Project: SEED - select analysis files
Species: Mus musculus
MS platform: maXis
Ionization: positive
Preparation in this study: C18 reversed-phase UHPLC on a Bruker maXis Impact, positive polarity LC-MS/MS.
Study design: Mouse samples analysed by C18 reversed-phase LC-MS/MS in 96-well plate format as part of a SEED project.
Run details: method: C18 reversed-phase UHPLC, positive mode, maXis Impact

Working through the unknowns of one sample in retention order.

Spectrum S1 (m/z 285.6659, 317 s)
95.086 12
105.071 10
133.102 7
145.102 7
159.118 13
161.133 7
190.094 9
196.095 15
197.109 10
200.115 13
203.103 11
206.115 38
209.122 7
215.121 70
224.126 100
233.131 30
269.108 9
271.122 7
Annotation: Unassigned.

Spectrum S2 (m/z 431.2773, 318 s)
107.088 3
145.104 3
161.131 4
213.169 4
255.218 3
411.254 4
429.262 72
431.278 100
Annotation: Ion formula probably C24H40NaO5+.

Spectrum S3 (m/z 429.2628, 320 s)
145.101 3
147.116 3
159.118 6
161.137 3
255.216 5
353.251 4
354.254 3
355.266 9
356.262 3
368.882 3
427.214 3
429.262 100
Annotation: Ion formula probably C24H38NaO5+.
Peaks:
429.262 = precursor
355.266 = C24H35O2+
354.254 = C22H35NaO2+•
353.251 = C24H33O2+
159.118 = C12H15+
145.101 = C11H13+
